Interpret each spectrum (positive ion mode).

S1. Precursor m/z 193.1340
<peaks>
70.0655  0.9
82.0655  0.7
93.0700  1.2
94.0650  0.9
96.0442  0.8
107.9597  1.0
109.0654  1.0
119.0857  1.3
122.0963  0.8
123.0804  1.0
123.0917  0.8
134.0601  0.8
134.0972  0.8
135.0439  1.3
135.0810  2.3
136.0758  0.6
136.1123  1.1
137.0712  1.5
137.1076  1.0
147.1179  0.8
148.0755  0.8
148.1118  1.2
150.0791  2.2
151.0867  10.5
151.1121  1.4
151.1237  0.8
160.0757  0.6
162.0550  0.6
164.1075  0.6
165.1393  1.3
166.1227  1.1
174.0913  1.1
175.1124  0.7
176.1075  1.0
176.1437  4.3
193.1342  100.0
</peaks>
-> Likely formula C11H16N2O ([M+H]+, ion C11H17N2O+). Estimated probability 0.88. Retention 3.0 min.
Candidates for C11H16N2O [M+H]+, with the chance of each: CNC(=O)Nc1ccc(C(C)C)cc1, p=0.15; something else, p=0.85
Fragment ions: 193.1342 = C11H17N2O+ (precursor); 176.1075 = C11H14NO+; 166.1227 = C10H16NO+; 165.1393 = C10H17N2+; 164.1075 = C10H14NO+; 151.1237 = C9H15N2+; 151.1121 = C10H15O+; 151.0867 = C8H11N2O+; 150.0791 = C8H10N2O+•; 148.1118 = C10H14N+; 148.0755 = C9H10NO+; 137.1076 = C8H13N2+; 137.0712 = C7H9N2O+; 136.1123 = C9H14N+; 136.0758 = C8H10NO+; 135.0810 = C9H11O+; 134.0972 = C9H12N+; 134.0601 = C8H8NO+; 123.0917 = C7H11N2+; 123.0804 = C8H11O+; 122.0963 = C8H12N+; 119.0857 = C9H11+; 109.0654 = C7H9O+; 96.0442 = C5H6NO+; 94.0650 = C6H8N+; 93.0700 = C7H9+; 82.0655 = C5H8N+; 70.0655 = C4H8N+

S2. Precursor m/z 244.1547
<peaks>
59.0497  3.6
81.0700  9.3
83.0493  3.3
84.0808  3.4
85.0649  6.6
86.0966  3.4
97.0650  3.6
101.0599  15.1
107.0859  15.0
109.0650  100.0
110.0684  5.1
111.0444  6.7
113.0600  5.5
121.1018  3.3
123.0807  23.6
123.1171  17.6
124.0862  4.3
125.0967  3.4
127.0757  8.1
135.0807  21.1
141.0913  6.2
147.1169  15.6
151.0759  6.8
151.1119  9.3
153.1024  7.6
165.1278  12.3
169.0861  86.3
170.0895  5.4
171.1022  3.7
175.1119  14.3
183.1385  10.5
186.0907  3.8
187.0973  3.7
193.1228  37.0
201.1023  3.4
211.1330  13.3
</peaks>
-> Likely formula C12H18O4 ([M+NH4]+, ion C12H22NO4+). Estimated probability 0.89. Retention 2.9 min.
Fragment ions: 183.1385 = C11H19O2+; 169.0861 = C9H13O3+; 165.1278 = C11H17O+; 151.1119 = C10H15O+; 151.0759 = C9H11O2+; 147.1169 = C11H15+; 141.0913 = C8H13O2+; 135.0807 = C9H11O+; 127.0757 = C7H11O2+; 123.1171 = C9H15+; 123.0807 = C8H11O+; 113.0600 = C6H9O2+; 111.0444 = C6H7O2+; 109.0650 = C7H9O+; 107.0859 = C8H11+; 101.0599 = C5H9O2+; 85.0649 = C5H9O+; 81.0700 = C6H9+

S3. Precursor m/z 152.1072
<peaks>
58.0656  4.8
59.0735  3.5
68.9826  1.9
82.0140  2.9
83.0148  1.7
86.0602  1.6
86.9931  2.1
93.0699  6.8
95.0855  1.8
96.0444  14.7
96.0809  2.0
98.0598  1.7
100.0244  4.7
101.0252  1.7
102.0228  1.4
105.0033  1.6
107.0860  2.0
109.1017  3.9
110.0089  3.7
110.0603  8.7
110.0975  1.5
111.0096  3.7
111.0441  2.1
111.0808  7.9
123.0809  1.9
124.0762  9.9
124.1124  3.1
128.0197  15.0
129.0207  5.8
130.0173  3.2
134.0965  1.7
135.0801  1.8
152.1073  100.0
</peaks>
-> Composition C9H14NO+; not identified further. Estimated probability 0.99. Retention 2.9 min.
Fragment ions: 152.1073 = C9H14NO+ (precursor); 135.0801 = C9H11O+; 134.0965 = C9H12N+; 124.1124 = C8H14N+; 124.0762 = C7H10NO+; 123.0809 = C8H11O+; 111.0808 = C7H11O+; 110.0975 = C7H12N+; 110.0603 = C6H8NO+; 109.1017 = C8H13+; 107.0860 = C8H11+; 98.0598 = C5H8NO+; 96.0809 = C6H10N+; 96.0444 = C5H6NO+; 95.0855 = C7H11+; 93.0699 = C7H9+; 86.0602 = C4H8NO+; 58.0656 = C3H8N+

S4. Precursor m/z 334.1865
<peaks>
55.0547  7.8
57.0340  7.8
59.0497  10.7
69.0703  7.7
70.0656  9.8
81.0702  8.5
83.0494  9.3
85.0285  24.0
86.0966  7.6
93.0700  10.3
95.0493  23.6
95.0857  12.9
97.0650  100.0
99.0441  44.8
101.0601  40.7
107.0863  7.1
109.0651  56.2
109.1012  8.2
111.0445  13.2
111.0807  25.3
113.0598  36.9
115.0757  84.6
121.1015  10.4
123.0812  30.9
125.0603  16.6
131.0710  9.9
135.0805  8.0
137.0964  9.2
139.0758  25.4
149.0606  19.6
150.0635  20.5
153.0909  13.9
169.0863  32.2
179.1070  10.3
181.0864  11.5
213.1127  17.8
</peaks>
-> Likely formula C15H24O7 ([M+NH4]+, ion C15H28NO7+). Estimated probability 0.90. Retention 2.8 min.
Fragment ions: 213.1127 = C11H17O4+; 181.0864 = C10H13O3+; 179.1070 = C11H15O2+; 169.0863 = C9H13O3+; 153.0909 = C9H13O2+; 149.0606 = C9H9O2+; 139.0758 = C8H11O2+; 137.0964 = C9H13O+; 135.0805 = C9H11O+; 131.0710 = C6H11O3+; 125.0603 = C7H9O2+; 123.0812 = C8H11O+; 121.1015 = C9H13+; 115.0757 = C6H11O2+; 113.0598 = C6H9O2+; 111.0807 = C7H11O+; 111.0445 = C6H7O2+; 109.1012 = C8H13+; 109.0651 = C7H9O+; 107.0863 = C8H11+; 101.0601 = C5H9O2+; 99.0441 = C5H7O2+; 97.0650 = C6H9O+; 95.0857 = C7H11+; 95.0493 = C6H7O+; 93.0700 = C7H9+; 85.0285 = C4H5O2+; 83.0494 = C5H7O+; 81.0702 = C6H9+; 69.0703 = C5H9+; 59.0497 = C3H7O+; 57.0340 = C3H5O+; 55.0547 = C4H7+

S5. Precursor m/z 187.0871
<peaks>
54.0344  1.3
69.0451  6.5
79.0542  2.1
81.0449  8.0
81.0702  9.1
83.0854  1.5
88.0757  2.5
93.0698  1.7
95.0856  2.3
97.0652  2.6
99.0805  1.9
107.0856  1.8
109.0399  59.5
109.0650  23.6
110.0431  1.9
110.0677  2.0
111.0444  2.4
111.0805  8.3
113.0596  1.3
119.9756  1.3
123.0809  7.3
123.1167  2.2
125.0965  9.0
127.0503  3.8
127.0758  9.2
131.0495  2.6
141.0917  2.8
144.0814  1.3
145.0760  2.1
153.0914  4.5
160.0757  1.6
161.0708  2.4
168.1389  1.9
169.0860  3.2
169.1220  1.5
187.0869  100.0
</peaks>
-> Likely formula C11H10N2O ([M+H]+, ion C11H11N2O+). Estimated probability 0.76. Retention 2.8 min.
Fragment ions: 187.0869 = C11H11N2O+ (precursor); 161.0708 = C9H9N2O+; 131.0495 = C9H7O+; 109.0650 = C7H9O+; 109.0399 = C5H5N2O+; 81.0449 = C4H5N2+; 69.0451 = C3H5N2+

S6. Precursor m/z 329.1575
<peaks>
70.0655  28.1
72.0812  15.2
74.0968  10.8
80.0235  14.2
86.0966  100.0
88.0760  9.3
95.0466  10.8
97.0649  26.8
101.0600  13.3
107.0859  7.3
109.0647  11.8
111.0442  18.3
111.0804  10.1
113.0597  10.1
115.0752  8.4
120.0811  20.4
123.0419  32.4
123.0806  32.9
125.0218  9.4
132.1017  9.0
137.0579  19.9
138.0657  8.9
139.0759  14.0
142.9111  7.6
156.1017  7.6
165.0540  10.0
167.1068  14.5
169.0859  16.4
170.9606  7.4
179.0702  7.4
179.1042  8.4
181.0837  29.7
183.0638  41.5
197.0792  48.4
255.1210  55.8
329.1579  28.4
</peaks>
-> Small ions: 139.0759 C8H11O2+, 123.0806 C8H11O+, 120.0811 C8H10N+, 113.0597 C6H9O2+, 111.0804 C7H11O+, 111.0442 C6H7O2+, 109.0647 C7H9O+, 107.0859 C8H11+, 101.0600 C5H9O2+, 97.0649 C6H9O+, 88.0760 C4H10NO+, 86.0966 C5H12N+, 74.0968 C4H12N+, 72.0812 C4H10N+, 70.0655 C4H8N+. Commonly read as 120.0811 (phenylalanine immonium), 86.0966 (leucine or isoleucine immonium), 70.0655 (proline immonium), though other structures fit. No formula scored well. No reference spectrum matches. Retention 2.8 min.

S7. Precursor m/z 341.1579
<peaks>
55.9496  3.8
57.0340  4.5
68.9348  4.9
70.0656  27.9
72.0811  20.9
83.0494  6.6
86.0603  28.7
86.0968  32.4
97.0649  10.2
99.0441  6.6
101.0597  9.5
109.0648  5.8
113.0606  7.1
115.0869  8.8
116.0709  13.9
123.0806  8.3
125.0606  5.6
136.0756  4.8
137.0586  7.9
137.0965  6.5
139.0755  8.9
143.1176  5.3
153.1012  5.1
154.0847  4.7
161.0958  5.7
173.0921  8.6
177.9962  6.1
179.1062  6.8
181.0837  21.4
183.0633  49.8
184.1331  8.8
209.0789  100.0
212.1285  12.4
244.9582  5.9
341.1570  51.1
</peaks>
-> Small ions: 173.0921 C7H13N2O3+, 137.0965 C9H13O+, 125.0606 C7H9O2+, 123.0806 C8H11O+, 116.0709 C5H10NO2+, 115.0869 C5H11N2O+, 113.0606 C6H9O2+, 109.0648 C7H9O+, 101.0597 C5H9O2+, 99.0441 C5H7O2+, 97.0649 C6H9O+, 86.0968 C5H12N+, 86.0603 C4H8NO+, 83.0494 C5H7O+, 72.0811 C4H10N+, 70.0656 C4H8N+. Commonly read as 86.0968 (leucine or isoleucine immonium), 70.0656 (proline immonium), though other structures fit. No formula scored well. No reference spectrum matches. Retention 2.9 min.

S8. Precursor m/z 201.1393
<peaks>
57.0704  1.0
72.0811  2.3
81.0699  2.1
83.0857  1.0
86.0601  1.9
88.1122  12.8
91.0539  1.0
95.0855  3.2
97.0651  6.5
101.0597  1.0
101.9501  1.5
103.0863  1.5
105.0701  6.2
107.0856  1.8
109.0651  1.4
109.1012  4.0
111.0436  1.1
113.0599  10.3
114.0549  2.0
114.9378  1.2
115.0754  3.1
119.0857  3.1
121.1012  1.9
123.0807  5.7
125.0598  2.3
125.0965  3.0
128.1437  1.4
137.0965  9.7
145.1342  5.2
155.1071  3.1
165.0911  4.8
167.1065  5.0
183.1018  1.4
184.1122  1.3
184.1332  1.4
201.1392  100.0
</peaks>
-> Precursor loses NH3 to 184.1122. Small ions: 121.1012 C9H13+, 119.0857 C9H11+, 109.1012 C8H13+, 107.0856 C8H11+, 105.0701 C8H9+, 95.0855 C7H11+, 91.0539 C7H7+, 83.0857 C6H11+, 81.0699 C6H9+, 57.0704 C4H9+. No formula scored well. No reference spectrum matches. Retention 2.7 min.

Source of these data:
Species: Homo sapiens
Instrument: Q Exactive
This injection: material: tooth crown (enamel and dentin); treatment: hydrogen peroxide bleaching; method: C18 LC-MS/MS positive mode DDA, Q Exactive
Project: phase 3 300 human teeth samples
Keywords: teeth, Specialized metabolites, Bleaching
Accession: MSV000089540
